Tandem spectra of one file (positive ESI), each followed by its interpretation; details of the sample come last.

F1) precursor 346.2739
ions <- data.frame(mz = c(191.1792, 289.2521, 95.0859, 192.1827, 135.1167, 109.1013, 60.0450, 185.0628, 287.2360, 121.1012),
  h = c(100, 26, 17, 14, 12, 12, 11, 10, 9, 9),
  label = c("C14H23+", "C20H33O+", "C7H11+", NA, NA, "C8H13+", "C2H6NO+", NA, NA, NA))
Assignment: Best ion formula, uncertain: C22H36NO2+. Observed at 570 s.

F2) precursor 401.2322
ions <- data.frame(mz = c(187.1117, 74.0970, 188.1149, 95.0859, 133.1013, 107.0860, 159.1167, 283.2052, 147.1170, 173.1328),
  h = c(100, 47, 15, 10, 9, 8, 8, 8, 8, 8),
  label = c("C13H15O+", NA, NA, "C7H11+", NA, "C8H11+", "C12H15+", "C20H27O+", "C11H15+", "C13H17+"))
Assignment: Ion formula C24H33O5+; adduct and structure open. This scan alone may not settle the call. Observed at 543 s.

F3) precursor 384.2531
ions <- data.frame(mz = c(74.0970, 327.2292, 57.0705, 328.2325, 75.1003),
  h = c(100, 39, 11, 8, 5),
  label = c("C4H12N+", NA, "C4H9+", NA, NA))
Assignment: Best ion formula, uncertain: C24H34NO3+. This scan alone may not settle the call. Observed at 548 s.

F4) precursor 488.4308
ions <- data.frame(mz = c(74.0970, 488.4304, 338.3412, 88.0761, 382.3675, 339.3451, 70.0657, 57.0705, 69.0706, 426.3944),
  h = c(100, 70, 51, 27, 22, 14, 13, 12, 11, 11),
  label = c("C4H12N+", "C28H58NO5+ precursor", "C22H44NO+", "C4H10NO+", "C24H48NO2+", NA, "C4H8N+", "C4H9+", "C5H9+", "C26H52NO3+"))
Assignment: Best ion formula, uncertain: C28H58NO5+. Observed at 561 s.

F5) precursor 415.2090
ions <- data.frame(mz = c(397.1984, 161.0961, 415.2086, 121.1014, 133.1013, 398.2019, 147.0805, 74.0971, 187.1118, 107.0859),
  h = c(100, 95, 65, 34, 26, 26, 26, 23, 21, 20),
  label = c("C22H30NaO5+", "C11H13O+", "C22H32NaO6+ precursor", NA, NA, NA, "C10H11O+", NA, "C13H15O+", "C8H11+"))
Assignment: Ion C22H32NaO6+, likely [M+Na]+ of C22H32O6; structure open. Observed at 542 s.

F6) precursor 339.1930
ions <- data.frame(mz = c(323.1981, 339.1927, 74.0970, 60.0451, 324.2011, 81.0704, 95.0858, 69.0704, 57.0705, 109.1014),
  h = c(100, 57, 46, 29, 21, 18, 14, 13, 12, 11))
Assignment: Ion C20H28NaO3+, likely [M+Na]+ of C20H28O3; structure open. Observed at 541 s.

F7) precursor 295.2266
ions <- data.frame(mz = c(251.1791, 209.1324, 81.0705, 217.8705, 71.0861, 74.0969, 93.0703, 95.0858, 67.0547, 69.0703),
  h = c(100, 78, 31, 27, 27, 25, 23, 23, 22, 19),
  label = c(NA, NA, "C6H9+", NA, "C5H11+", NA, "C7H9+", "C7H11+", "C5H7+", "C5H9+"))
Assignment: Ion formula C18H31O3+; adduct and structure open. Observed at 560 s.

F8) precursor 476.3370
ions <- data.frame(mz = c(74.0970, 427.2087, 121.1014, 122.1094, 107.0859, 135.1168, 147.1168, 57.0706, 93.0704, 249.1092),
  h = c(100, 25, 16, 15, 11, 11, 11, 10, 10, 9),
  label = c("C4H12N+", NA, NA, NA, "C8H11+", NA, "C11H15+", "C4H9+", "C7H9+", NA))
Assignment: Best ion formula, uncertain: C28H46NO5+. Observed at 573 s.

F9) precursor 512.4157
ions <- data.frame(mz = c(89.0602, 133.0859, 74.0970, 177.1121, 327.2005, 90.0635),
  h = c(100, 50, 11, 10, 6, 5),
  label = c("C4H9O2+", NA, NA, "C8H17O4+", NA, NA))
Assignment: Tentatively Dodecylheptaglycol, CCCCCCCCCCCCOCCOCCOCCOCCOCCOCCOCCO or a related isomer (C26H54O8, [M+NH4]+). Class: Organooxygen compounds. Observed at 572 s.
Candidates for C26H54O8 [M+NH4]+, with the chance of each: Dodecylheptaglycol, CCCCCCCCCCCCOCCOCCOCCOCCOCCOCCOCCO, p=0.58; not listed, p=0.42

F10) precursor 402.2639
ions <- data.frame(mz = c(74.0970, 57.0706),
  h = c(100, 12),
  label = c("C4H12N+", "C4H9+"))
Assignment: Best ion formula, uncertain: C24H36NO4+. Another ion of the same compound would help confirm this. Observed at 532 s.

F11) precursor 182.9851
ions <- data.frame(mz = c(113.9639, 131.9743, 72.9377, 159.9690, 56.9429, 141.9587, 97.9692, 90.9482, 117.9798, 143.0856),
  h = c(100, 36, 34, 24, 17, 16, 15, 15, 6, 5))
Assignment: Likely inorganic or metal-containing ion. Observed at 534 s.

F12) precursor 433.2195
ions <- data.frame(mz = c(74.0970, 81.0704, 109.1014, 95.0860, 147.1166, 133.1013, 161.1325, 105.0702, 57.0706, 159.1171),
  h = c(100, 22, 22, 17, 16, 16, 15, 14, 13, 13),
  label = c(NA, "C6H9+", "C8H13+", "C7H11+", "C11H15+", NA, "C12H17+", "C8H9+", "C4H9+", "C12H15+"))
Assignment: Best ion formula, uncertain: C22H34NaO7+. Another ion of the same compound would help confirm this. Observed at 560 s.

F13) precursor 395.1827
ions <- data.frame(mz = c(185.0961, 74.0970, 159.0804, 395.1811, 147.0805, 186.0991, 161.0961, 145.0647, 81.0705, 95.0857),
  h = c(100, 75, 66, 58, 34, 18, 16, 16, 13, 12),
  label = c("C13H13O+", NA, "C11H11O+", "C22H28NaO5+ precursor", "C10H11O+", NA, "C11H13O+", "C10H9O+", "C6H9+", "C7H11+"))
Assignment: Ion C22H28NaO5+, likely [M+Na]+ of C22H28O5; structure open. Observed at 542 s.

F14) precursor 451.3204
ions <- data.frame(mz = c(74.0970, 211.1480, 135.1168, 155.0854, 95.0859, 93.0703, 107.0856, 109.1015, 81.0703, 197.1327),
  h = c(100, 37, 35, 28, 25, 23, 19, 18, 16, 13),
  label = c(NA, "C16H19+", NA, "C12H11+", "C7H11+", "C7H9+", "C8H11+", "C8H13+", "C6H9+", "C15H17+"))
Assignment: Ion formula C30H43O3+; adduct and structure open. Observed at 531 s.

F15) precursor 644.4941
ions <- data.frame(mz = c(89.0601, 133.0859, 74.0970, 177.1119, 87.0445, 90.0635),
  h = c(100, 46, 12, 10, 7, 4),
  label = c("C4H9O2+", NA, NA, "C8H17O4+", "C4H7O2+", NA))
Assignment: Ion C32H70NO11+, likely [M+NH4]+ of C32H66O11; structure open. Class: Organooxygen compounds. Observed at 567 s.
Candidates for C32H66O11 [M+NH4]+, with the chance of each: CCCCCCCCCCCCOCCOCCOCCOCCOCCOCCOCCOCCOCCOCCO, p=0.37; CC(C)CC(C)CC(CC(C)C)OCCOCCOCCOCCOCCOCCOCCOCCOCCOCCO, p=0.06; CCCCCCCCCCC(C)OCCOCCOCCOCCOCCOCCOCCOCCOCCOCCO (in silico), p=0.04; not listed, p=0.53

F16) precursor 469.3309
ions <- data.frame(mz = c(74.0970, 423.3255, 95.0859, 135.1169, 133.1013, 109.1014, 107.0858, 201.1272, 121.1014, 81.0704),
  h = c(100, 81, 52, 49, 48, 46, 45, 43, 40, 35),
  label = c(NA, "C29H43O2+", "C7H11+", NA, NA, "C8H13+", "C8H11+", "C14H17O+", NA, "C6H9+"))
Assignment: Ion C30H45O4+, likely [M+H]+ of C30H44O4; structure open. Class: Prenol lipids. Observed at 556 s.

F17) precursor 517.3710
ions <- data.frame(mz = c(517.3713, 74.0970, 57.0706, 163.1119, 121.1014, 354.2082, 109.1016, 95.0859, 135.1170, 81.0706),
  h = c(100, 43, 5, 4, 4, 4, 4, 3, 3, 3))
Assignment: Best ion formula, uncertain: C26H54NaO8+. Another ion of the same compound would help confirm this. Observed at 572 s.

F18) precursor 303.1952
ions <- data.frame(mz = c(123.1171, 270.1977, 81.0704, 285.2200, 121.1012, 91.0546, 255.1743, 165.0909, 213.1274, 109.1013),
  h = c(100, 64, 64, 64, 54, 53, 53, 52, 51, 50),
  label = c("C9H15+", NA, "C6H9+", NA, NA, "C7H7+", "C18H23O+", "C10H13O2+", "C15H17O+", "C8H13+"))
Assignment: Ion C19H27O3+, likely [M+H]+ of C19H26O3; structure open. Observed at 556 s.
Candidates for C19H26O3 [M+H]+, with the chance of each: COc1cc2c(cc1C)CCC1C(C)(C(=O)O)CCCC21C, p=0.05; CC(C)=CCCC(C)=CCCC1=CCC2C(=O)OC(=O)C2C1, p=0.05; Allethrin, C=CCC1=C(C)C(OC(=O)C2C(C=C(C)C)C2(C)C)CC1=O, p=0.04; not listed, p=0.86

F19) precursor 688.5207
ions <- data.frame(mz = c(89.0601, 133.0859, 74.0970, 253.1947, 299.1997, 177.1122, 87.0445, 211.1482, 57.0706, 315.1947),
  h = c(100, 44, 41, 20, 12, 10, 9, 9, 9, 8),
  label = c("C4H9O2+", NA, NA, "C19H25+", NA, "C8H17O4+", "C4H7O2+", "C16H19+", "C4H9+", NA))
Assignment: Best ion formula, uncertain: C34H74NO12+. Observed at 566 s.

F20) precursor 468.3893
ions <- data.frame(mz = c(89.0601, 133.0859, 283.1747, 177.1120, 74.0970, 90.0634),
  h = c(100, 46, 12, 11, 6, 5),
  label = c(NA, NA, "C12H27O7+", NA, NA, NA))
Assignment: Ion C24H54NO7+, likely [M+NH4]+ of C24H50O7; structure open. Class: Organooxygen compounds. Observed at 573 s.
Candidates for C24H50O7 [M+NH4]+, with the chance of each: Hexaethylene glycol monododecyl ether, CCCCCCCCCCCCOCCOCCOCCOCCOCCOCCO, p=0.38; CCCCCCCCCCC(C)OCCOCCOCCOCCOCCOCCO (in silico), p=0.05; not listed, p=0.57

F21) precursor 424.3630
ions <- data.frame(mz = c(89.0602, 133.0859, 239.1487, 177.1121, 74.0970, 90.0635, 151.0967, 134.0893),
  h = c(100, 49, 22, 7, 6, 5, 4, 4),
  label = c(NA, NA, "C10H23O6+", NA, NA, NA, "C6H15O4+", NA))
Assignment: [M+NH4]+ of C22H46O6; probably Laureth-5, CCCCCCCCCCCCOCCOCCOCCOCCOCCO or a near isomer. Class: Organooxygen compounds. Observed at 574 s.
Candidates for C22H46O6 [M+NH4]+, with the chance of each: Laureth-5, CCCCCCCCCCCCOCCOCCOCCOCCOCCO, p=0.48; CCCCCCCCCCC(C)OCCOCCOCCOCCOCCO, p=0.17; CCCCCCCCCC(CC)OCCOCCOCCOCCOCCO, p=0.09; CCCCCCCC(CCCC)OCCOCCOCCOCCOCCO, p=0.04; not listed, p=0.22

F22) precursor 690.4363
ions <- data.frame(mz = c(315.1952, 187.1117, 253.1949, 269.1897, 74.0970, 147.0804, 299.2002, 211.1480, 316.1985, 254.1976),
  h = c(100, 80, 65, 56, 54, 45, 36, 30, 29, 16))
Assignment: No formula scored well. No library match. Observed at 564 s.

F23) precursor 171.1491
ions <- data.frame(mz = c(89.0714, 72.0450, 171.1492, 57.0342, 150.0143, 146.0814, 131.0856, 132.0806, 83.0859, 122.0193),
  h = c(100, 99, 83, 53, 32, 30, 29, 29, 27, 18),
  label = c("C3H9N2O+", "C3H6NO+", "C9H19N2O+ precursor", "C3H5O+", NA, NA, NA, NA, "C6H11+", NA))
Assignment: Ion C9H19N2O+, likely [M+H]+ of C9H18N2O; structure open. Observed at 534 s.

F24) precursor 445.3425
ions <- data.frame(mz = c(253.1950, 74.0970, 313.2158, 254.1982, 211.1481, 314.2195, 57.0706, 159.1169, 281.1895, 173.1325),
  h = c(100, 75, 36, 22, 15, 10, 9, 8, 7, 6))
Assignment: Low-mass fragments fit 173.1325 C13H17+, 159.1169 C12H15+. No formula scored well. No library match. Observed at 537 s.

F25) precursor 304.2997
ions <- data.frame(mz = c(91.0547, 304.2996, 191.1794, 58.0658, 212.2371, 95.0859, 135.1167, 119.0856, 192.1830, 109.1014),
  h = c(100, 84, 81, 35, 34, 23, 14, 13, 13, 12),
  label = c("C7H7+", "C21H38N+ precursor", "C14H23+", "C3H8N+", "C14H30N+", "C7H11+", NA, "C9H11+", NA, "C8H13+"))
Assignment: [M]+ of C21H38N; probably Benzododecinium, CCCCCCCCCCCC[N+](C)(C)Cc1ccccc1 or a near isomer. Class: Benzene and substituted derivatives. This scan alone may not settle the call. Observed at 543 s.
Candidates for C21H38N [M]+, with the chance of each: Benzododecinium, CCCCCCCCCCCC[N+](C)(C)Cc1ccccc1, p=0.79; not listed, p=0.21

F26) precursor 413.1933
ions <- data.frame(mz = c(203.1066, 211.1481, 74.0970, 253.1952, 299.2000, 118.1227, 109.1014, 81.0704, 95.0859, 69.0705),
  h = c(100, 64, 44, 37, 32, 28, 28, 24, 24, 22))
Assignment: Low-mass fragments fit 118.1227 C6H16NO+, 109.1014 C8H13+, 95.0859 C7H11+. No formula scored well. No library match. Observed at 540 s.

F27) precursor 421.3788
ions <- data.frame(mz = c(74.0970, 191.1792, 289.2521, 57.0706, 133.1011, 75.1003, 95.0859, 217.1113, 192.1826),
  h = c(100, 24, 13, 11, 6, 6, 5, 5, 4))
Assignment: Tentative formulas, best first: C26H49N2O2+, score 0.71. Top candidate: [M+H]+ of C26H48N2O2. Under C26H49N2O2+: assigned ions: 289.2521 C20H33O+, 191.1792 C14H23+, 95.0859 C7H11+, 74.0970 C4H12N+, 57.0706 C4H9+. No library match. Observed at 566 s.

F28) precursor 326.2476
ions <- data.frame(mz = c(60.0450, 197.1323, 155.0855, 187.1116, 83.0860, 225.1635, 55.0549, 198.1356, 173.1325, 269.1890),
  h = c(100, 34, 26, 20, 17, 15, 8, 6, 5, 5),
  label = c("C2H6NO+", "C15H17+", "C12H11+", "C13H15O+", "C6H11+", "C17H21+", "C4H7+", NA, "C13H17+", NA))
Assignment: Best ion formula, uncertain: C22H32NO+. Observed at 576 s.

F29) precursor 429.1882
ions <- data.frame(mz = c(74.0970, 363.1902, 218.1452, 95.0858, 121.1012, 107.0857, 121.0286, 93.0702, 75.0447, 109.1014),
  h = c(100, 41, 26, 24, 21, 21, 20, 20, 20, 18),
  label = c(NA, NA, NA, "C7H11+", NA, "C8H11+", "C7H5O2+", "C7H9+", "C3H7O2+", "C8H13+"))
Assignment: Ion C22H30NaO7+, likely [M+Na]+ of C22H30O7; structure open. This scan alone may not settle the call. Observed at 542 s.

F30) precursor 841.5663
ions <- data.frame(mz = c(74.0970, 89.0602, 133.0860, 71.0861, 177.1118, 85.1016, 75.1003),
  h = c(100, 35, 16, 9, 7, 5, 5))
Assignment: Low-mass fragments fit 89.0602 C4H9O2+, 85.1016 C6H13+, 74.0970 C4H12N+. Possible markers: 89.0602 (polyethylene glycol unit). No formula scored well. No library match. Observed at 554 s.

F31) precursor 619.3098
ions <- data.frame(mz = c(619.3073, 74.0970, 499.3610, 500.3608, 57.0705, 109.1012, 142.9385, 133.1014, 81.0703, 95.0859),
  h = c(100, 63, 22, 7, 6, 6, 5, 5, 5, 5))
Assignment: Low-mass fragments fit 109.1012 C8H13+, 95.0859 C7H11+, 81.0703 C6H9+, 74.0970 C4H12N+. No formula scored well. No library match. Observed at 554 s.

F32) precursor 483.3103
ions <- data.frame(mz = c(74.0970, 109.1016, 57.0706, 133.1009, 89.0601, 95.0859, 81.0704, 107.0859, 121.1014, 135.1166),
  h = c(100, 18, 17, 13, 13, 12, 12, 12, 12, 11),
  label = c(NA, "C8H13+", "C4H9+", NA, NA, "C7H11+", "C6H9+", "C8H11+", NA, NA))
Assignment: Best ion formula, uncertain: C30H43O5+. Another ion of the same compound would help confirm this. Observed at 552 s.

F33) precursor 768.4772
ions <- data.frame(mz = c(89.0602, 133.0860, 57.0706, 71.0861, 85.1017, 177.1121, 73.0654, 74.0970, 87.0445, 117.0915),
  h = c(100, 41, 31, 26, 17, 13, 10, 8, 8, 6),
  label = c("C4H9O2+", NA, "C4H9+", "C5H11+", "C6H13+", "C8H17O4+", "C4H9O+", NA, "C4H7O2+", "C6H13O2+"))
Assignment: Best ion formula, uncertain: C34H74NO15S+. Observed at 554 s.
Candidates for C34H70O15S [M+NH4]+, with the chance of each: CCCCCCCCCCCCOCCOCCOCCOCCOCCOCCOCCOCCOCCOCCOCCOS(=O)(=O)O, p=0.49; not listed, p=0.51

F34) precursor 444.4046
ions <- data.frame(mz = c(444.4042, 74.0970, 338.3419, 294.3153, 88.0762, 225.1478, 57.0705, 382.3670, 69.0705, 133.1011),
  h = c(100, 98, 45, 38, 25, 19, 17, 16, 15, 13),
  label = c("C26H54NO4+ precursor", NA, "C22H44NO+", "C20H40N+", NA, NA, "C4H9+", NA, "C5H9+", NA))
Assignment: Best ion formula, uncertain: C26H54NO4+. Observed at 565 s.

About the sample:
Source given for the study: environmental samples
Instrument: Q Exactive HF
Preparation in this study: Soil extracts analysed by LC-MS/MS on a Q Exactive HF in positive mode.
Material: forest soil
Setting: forest
Method: positive mode LC-MS/MS, Q Exactive HF
Study: Tuebingen Forest Soil Meta-Metabolome
Keywords: Soil, Meta-Metabolome
Accession: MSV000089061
